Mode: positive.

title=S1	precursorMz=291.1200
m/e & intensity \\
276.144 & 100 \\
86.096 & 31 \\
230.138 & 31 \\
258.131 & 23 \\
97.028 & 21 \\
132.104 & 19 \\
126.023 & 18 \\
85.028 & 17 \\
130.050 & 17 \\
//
Best ion formula, uncertain: C11H19N2O7+. This ion alone may not settle the call. Much of the strong signal is not assigned to this ion. Observed at 10.7 min. Energy setting: 20.

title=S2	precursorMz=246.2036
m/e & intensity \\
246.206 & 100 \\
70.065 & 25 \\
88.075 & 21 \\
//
C13H28NO3+; most likely C13H27NO3 as [M+H]+. No structure assigned. This scan alone may not settle the call. Observed at 11.3 min. Energy setting: 20.
Annotated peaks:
246.206: C13H28NO3+ precursor
88.075: C4H10NO+
70.065: C4H8N+
Structure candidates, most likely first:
N-(1,3-dihydroxybutan-2-yl)nonanamide, CCCCCCCCC(=O)NC(CO)C(C)O as [M+H]+: 0.08
Tridecanoic acid, 13-oxo-, O=CCCCCCCCCCCCC(=O)O as [M+NH4]+: 0.03
none of these: 0.89

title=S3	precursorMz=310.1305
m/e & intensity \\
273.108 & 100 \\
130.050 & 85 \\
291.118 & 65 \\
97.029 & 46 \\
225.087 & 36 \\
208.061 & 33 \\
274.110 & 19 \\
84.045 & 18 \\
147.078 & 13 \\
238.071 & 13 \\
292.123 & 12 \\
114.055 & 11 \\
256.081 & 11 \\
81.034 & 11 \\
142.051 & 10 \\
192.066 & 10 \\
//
Best ion formula, uncertain: C11H21N2O8+. The selected precursor is its M+1 isotope peak. Observed at 11.3 min. Energy setting: 20.

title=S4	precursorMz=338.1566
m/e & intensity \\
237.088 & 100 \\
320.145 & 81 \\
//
C12H24N3O8+; most likely C12H23N3O8 as [M+H]+. No structure assigned. This scan alone may not settle the call. Observed at 11.2 min. Energy setting: 20.
Annotated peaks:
320.145: C12H22N3O7+ (H2O lost)
237.088: C11H13N2O4+
Structure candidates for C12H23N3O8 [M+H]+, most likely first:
NC(=O)NCCCC(NCC(=O)C(O)C(O)C(O)CO)C(=O)O (in silico): 0.11
NC(=O)NCCCC(NCC1(O)OC(CO)C(O)C1O)C(=O)O (in silico): 0.03
none of these: 0.86

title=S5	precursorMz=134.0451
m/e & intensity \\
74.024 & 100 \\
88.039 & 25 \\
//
C4H7NO4, seen as [M+H]+; assigned to Aspartic acid, NC(CC(=O)O)C(=O)O. Likely class: Carboxylic acids and derivatives. Observed at 10.8 min. Energy setting: 20.
Annotated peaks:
88.039: C3H6NO2+ (CH2O2 lost)
74.024: C2H4NO2+ (C2H4O2 lost)
Structure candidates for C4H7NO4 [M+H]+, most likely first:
Aspartic acid, NC(CC(=O)O)C(=O)O: 0.97
none of these: 0.03

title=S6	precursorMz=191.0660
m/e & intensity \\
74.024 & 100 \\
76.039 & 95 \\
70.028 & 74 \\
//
[M+H]+ of C6H10N2O5; best candidate, uncertain: H-ASP(GLY-OH)-OH, NC(CC(=O)NCC(=O)O)C(=O)O. Likely class: Carboxylic acids and derivatives. Observed at 10.8 min. Energy setting: 20.
Annotated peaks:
76.039: C2H6NO2+
74.024: C2H4NO2+
70.028: C3H4NO+
Structure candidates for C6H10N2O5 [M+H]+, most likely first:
H-ASP(GLY-OH)-OH, NC(CC(=O)NCC(=O)O)C(=O)O: 0.57
NC(CC(=O)O)C(=O)NCC(=O)O: 0.08
none of these: 0.35

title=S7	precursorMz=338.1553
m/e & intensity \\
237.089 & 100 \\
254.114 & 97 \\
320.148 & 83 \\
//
C12H24N3O8+; most likely C12H23N3O8 as [M+H]+. No structure assigned. This scan alone may not settle the call. Observed at 10.9 min. Energy setting: 20.
Annotated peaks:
320.148: C12H22N3O7+ (H2O lost)
254.114: C11H16N3O4+ (CH8O4 lost)
237.089: C11H13N2O4+
Structure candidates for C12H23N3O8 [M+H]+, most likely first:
NC(=O)NCCCC(NCC(=O)C(O)C(O)C(O)CO)C(=O)O (in silico): 0.11
NC(=O)NCCCC(NCC1(O)OC(CO)C(O)C1O)C(=O)O (in silico): 0.03
none of these: 0.86

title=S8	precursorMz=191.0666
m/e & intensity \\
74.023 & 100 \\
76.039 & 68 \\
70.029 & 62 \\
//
[M+H]+ of C6H10N2O5; best candidate, uncertain: H-ASP(GLY-OH)-OH, NC(CC(=O)NCC(=O)O)C(=O)O. Likely class: Carboxylic acids and derivatives. Observed at 10.9 min. Energy setting: 20.
Annotated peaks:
76.039: C2H6NO2+
74.023: C2H4NO2+
70.029: C3H4NO+
Structure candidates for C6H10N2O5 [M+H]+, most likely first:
H-ASP(GLY-OH)-OH, NC(CC(=O)NCC(=O)O)C(=O)O: 0.57
NC(CC(=O)O)C(=O)NCC(=O)O: 0.08
none of these: 0.35

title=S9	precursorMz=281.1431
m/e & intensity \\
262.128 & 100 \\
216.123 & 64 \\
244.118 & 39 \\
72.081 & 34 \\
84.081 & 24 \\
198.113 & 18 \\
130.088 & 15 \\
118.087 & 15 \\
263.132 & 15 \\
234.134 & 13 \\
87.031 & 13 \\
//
Best ion formula, uncertain: C11H22NO7+. The selected precursor is its M+1 isotope peak. Observed at 10.7 min. Energy setting: 20.

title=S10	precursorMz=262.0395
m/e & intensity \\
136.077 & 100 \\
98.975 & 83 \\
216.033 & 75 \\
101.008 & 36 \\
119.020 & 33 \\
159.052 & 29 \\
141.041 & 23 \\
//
[M+H]+ of C9H11NO6S; best candidate, uncertain: tyrosine O-sulfate, NC(Cc1ccc(OS(=O)(=O)O)cc1)C(=O)O. Likely class: Carboxylic acids and derivatives. Observed at 11.1 min. Energy setting: 20.
Annotated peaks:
216.033: C8H10NO4S+ (CH2O2 lost)
141.041: C3H9O6+
136.077: C8H10NO+
98.975: H3O4S+
Structure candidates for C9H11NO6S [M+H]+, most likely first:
tyrosine O-sulfate, NC(Cc1ccc(OS(=O)(=O)O)cc1)C(=O)O: 0.63
none of these: 0.37

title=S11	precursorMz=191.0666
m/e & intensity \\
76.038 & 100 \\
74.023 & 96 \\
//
[M+H]+ of C6H10N2O5; best candidate, uncertain: H-ASP(GLY-OH)-OH, NC(CC(=O)NCC(=O)O)C(=O)O. Likely class: Carboxylic acids and derivatives. This scan alone may not settle the call. Observed at 10.8 min. Energy setting: 20.
Annotated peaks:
76.038: C2H6NO2+
74.023: C2H4NO2+
Structure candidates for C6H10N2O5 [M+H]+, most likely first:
H-ASP(GLY-OH)-OH, NC(CC(=O)NCC(=O)O)C(=O)O: 0.52
NC(CC(=O)O)C(=O)NCC(=O)O: 0.07
none of these: 0.41

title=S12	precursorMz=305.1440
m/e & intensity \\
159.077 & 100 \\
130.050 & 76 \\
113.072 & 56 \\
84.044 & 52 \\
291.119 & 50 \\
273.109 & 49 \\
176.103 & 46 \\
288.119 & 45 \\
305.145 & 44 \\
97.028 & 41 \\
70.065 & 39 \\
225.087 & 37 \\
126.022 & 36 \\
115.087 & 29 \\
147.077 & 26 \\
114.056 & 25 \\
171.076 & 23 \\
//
C11H21N4O6+; most likely C11H20N4O6 as [M+H]+. No structure assigned. Likely class: Carboxylic acids and derivatives. Observed at 10.7 min. Energy setting: 20.
Annotated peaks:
305.145: C11H21N4O6+ precursor
288.119: C11H18N3O6+ (NH3 lost)
225.087: C10H13N2O4+ (CH8N2O2 lost)
176.103: C6H14N3O3+
171.076: C7H11N2O3+
159.077: C6H11N2O3+
147.077: C5H11N2O3+
130.050: C5H8NO3+
115.087: C5H11N2O+
114.056: C5H8NO2+
113.072: C5H9N2O+
97.028: C5H5O2+
84.044: C4H6NO+
70.065: C4H8N+
Structure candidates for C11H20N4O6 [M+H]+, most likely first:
gamma-glutamylcitrulline, NC(=O)NCCCC(NC(=O)CCC(N)C(=O)O)C(=O)O: 0.44
NC(=O)CCC(NC(CCCNC(N)=O)C(=O)O)C(=O)O (in silico): 0.04
none of these: 0.52

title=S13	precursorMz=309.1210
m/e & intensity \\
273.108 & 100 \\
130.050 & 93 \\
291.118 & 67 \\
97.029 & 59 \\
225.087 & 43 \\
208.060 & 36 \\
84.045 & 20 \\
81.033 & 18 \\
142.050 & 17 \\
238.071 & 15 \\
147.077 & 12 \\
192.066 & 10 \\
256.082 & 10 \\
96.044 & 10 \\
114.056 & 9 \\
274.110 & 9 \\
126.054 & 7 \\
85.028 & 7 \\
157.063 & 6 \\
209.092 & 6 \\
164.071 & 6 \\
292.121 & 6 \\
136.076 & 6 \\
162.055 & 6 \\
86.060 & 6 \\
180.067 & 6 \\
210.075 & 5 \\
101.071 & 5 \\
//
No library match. No confident formula. Low-mass fragments fit 114.056 C5H8NO2+, 101.071 C4H9N2O+, 86.060 C4H8NO+. Observed at 10.9 min. Energy setting: 20.

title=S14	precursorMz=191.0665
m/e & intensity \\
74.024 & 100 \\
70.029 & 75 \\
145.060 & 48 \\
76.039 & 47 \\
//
[M+H]+ of C6H10N2O5; best candidate, uncertain: H-ASP(GLY-OH)-OH, NC(CC(=O)NCC(=O)O)C(=O)O. Likely class: Carboxylic acids and derivatives. Observed at 10.8 min. Energy setting: 20.
Annotated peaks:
145.060: C5H9N2O3+ (CH2O2 lost)
76.039: C2H6NO2+
74.024: C2H4NO2+
70.029: C3H4NO+
Structure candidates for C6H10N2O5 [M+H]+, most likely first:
H-ASP(GLY-OH)-OH, NC(CC(=O)NCC(=O)O)C(=O)O: 0.58
NC(CC(=O)O)C(=O)NCC(=O)O: 0.08
none of these: 0.34

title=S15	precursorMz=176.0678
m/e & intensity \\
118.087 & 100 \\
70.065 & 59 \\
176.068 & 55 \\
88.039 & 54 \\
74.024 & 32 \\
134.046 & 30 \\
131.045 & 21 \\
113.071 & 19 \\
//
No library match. No confident formula. Mass differences fit CH3NO to 131.045. Low-mass fragments fit 88.039 C3H6NO2+, 74.024 C2H4NO2+, 70.065 C4H8N+. Observed at 10.9 min. Energy setting: 20.

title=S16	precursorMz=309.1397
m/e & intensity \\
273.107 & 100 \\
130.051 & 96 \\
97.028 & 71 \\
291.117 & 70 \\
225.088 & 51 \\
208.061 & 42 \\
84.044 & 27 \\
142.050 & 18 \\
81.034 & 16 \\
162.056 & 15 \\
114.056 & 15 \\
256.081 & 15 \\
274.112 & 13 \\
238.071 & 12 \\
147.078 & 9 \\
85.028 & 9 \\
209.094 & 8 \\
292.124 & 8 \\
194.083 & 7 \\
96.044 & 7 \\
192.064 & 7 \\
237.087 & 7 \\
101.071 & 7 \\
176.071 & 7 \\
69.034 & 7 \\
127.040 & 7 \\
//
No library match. No confident formula. Low-mass fragments fit 114.056 C5H8NO2+, 101.071 C4H9N2O+. Observed at 11.1 min. Energy setting: 20.

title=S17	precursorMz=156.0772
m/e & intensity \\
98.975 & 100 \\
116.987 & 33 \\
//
Composition C6H10N3O2+; not identified further. This scan alone may not settle the call. Much of the strong signal is not assigned to this ion. Observed at 11.1 min. Energy setting: 20.

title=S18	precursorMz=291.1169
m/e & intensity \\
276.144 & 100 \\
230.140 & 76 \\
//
Best ion formula, uncertain: C11H19N2O7+. This ion alone may not settle the call. Much of the strong signal is not assigned to this ion. Observed at 10.8 min. Energy setting: 20.

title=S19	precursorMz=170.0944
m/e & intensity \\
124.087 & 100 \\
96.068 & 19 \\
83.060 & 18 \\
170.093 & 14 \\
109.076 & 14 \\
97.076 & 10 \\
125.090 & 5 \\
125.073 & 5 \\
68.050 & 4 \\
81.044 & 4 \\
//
Likely 1-Methyl-L-histidine, Cn1cnc(CC(N)C(=O)O)c1 (C7H11N3O2, [M+H]+). Likely class: Carboxylic acids and derivatives. This scan alone may not settle the call. Observed at 11.3 min. Energy setting: 20.
Annotated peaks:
170.093: C7H12N3O2+ precursor
125.073: C6H9N2O+ (CH3NO lost)
124.087: C6H10N3+ (CH2O2 lost)
109.076: C6H9N2+ (CH3NO2 lost)
97.076: C5H9N2+ (C2H3NO2 lost)
83.060: C4H7N2+ (C3H5NO2 lost)
68.050: C4H6N+
Structure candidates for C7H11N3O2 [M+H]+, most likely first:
1-Methyl-L-histidine, Cn1cnc(CC(N)C(=O)O)c1: 0.82
none of these: 0.18

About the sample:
Organism: Homo sapiens
Mass spectrometer: Bruker Impact II QqTOF
Method: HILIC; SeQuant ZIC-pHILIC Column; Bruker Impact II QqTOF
Material: serum
Clinical group: decompensated NAFLD-related cirrhosis
This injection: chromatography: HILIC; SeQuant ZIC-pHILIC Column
Title: Cirrhosis-related metabolomics study
